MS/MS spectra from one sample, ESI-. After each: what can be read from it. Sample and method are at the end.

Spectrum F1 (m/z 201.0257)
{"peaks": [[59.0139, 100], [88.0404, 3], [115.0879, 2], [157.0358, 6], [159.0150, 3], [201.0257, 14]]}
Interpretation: Formula candidates: C5H13O4S2- (score 0.17, explains 54%). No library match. Observed at 300 s. Energy setting: 77.

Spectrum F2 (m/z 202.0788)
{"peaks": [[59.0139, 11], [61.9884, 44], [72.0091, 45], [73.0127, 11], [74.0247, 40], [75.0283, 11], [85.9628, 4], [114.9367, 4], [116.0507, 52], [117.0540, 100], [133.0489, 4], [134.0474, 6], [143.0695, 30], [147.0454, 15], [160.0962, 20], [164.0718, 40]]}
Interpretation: Formula: undetermined. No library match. Observed at 299 s. Energy setting: 77.

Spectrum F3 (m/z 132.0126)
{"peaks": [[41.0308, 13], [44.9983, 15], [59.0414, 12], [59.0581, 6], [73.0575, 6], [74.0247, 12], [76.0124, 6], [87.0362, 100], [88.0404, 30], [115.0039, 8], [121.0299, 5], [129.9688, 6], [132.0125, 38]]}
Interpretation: Low-mass fragments fit 74.0247 C2H4NO2-. Formula: undetermined. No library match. Observed at 297 s. Energy setting: 77.

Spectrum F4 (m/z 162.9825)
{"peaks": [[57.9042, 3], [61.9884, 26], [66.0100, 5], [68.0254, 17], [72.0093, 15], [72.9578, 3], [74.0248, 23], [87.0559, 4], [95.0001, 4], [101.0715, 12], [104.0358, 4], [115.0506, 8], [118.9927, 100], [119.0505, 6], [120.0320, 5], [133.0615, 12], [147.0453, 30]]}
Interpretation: Ion formula probably C3F5O2-. Much of the strong signal is not assigned to this ion. Observed at 301 s. Energy setting: 77.

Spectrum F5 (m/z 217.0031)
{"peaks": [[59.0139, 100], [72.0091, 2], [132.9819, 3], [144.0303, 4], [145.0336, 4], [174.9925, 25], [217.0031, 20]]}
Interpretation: Neutral losses: C2H2O to 174.9925. Low-mass fragments fit 59.0139 C2H3O2-. Formula candidates: C4H11O6P2- (score 0.09, explains 37%). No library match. Observed at 303 s. Energy setting: 77.

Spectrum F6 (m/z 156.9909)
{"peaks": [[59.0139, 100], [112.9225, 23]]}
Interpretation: Neutral losses: H3PO4 to 59.0139. Low-mass fragments fit 59.0139 C2H3O2-. Formula: undetermined. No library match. The spectrum may be mixed. Observed at 301 s. Energy setting: 77.

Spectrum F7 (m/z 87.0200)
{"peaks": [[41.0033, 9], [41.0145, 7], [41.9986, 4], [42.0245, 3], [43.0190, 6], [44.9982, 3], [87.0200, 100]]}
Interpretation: Ion formula C2H3N2O2-; adduct and structure open. The spectrum may be mixed. Observed at 302 s. Energy setting: 77.

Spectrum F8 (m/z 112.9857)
{"peaks": [[40.0193, 3], [41.0033, 3], [68.9958, 100, "CF3- loss of CO2"], [112.9856, 14, "C2F3O2- precursor"]]}
Interpretation: Likely Trifluoroacetic acid, O=C(O)C(F)(F)F (C2HF3O2, [M-H]-). Class: Carboxylic acids and derivatives. Observed at 298 s. Energy setting: 77.
Candidates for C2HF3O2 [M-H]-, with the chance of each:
- Trifluoroacetic acid, O=C(O)C(F)(F)F, p=0.82
- other, p=0.18

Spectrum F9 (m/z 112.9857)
{"peaks": [[40.0193, 3], [41.0033, 2], [68.9958, 100, "CF3- loss of CO2"], [112.9856, 14, "C2F3O2- precursor"]]}
Interpretation: Likely Trifluoroacetic acid, O=C(O)C(F)(F)F (C2HF3O2, [M-H]-). Class: Carboxylic acids and derivatives. Observed at 303 s. Energy setting: 77.
Candidates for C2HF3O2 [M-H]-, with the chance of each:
- Trifluoroacetic acid, O=C(O)C(F)(F)F, p=0.82
- other, p=0.18

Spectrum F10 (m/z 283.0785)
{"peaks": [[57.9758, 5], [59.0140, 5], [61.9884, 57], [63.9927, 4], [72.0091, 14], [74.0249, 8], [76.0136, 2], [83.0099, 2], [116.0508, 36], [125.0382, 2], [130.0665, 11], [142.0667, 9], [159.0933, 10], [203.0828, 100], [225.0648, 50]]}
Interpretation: Low-mass fragments fit 74.0249 C2H4NO2-, 72.0091 C2H2NO2-. Formula: undetermined. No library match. Observed at 299 s. Energy setting: 77.

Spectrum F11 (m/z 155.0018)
{"peaks": [[59.0139, 100, "C2H3O2- loss of CH4O3S"], [73.0347, 4], [76.9702, 5, "CHO2S- loss of C2H6O3"], [114.9719, 4], [115.1576, 5]]}
Interpretation: Ion formula probably C3H7O5S-. Observed at 298 s. Energy setting: 77.

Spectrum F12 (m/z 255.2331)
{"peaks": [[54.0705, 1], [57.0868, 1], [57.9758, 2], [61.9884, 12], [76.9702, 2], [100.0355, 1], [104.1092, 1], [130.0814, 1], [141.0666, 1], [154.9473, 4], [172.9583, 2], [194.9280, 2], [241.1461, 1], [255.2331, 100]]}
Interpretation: Ion formula C16H31O2-; adduct and structure open. Observed at 304 s. Energy setting: 77.

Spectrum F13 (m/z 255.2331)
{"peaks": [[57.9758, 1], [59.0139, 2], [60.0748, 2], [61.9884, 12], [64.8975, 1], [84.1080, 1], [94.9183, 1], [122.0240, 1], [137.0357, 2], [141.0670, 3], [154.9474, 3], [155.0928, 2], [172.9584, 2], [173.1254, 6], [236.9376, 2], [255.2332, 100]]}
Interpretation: Ion formula C16H31O2-; adduct and structure open. This scan alone may not settle the call. Observed at 299 s. Energy setting: 77.

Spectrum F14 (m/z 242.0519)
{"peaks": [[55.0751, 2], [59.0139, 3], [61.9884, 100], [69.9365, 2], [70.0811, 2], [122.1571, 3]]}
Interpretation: Ion formula probably C6H12NO9-. This scan alone may not settle the call. Observed at 299 s. Energy setting: 77.

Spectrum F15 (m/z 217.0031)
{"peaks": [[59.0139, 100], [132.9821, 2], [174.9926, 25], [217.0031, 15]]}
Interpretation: Neutral losses: C2H2O to 174.9926. Low-mass fragments fit 59.0139 C2H3O2-. Formula candidates: C4H11O6P2- (score 0.08, explains 45%). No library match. Observed at 298 s. Energy setting: 77.

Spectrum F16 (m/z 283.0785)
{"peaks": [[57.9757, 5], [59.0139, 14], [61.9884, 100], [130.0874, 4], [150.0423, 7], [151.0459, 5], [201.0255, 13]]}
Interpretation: Formula candidates: C8H15N2O9- (score 0.89, explains 60%). Under C8H15N2O9-: peaks explained: 201.0255 C4H9O9-, 59.0139 C2H3O2-. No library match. Observed at 304 s. Energy setting: 77.

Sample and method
Organism or sample type: Mus musculus
Mass spectrometer: Thermo orbitrap exploris 240
This injection: material: differentiated brown adipocytes; treatment: 13C-labelled BCAA (Leu, Ile, Val) tracer; genotype: MBC knockout; time: 24 h; chromatography: HILIC; ACQUITY UPLC BEH Amide (100 × 2.1mm, 1.7um); Cell
Dataset: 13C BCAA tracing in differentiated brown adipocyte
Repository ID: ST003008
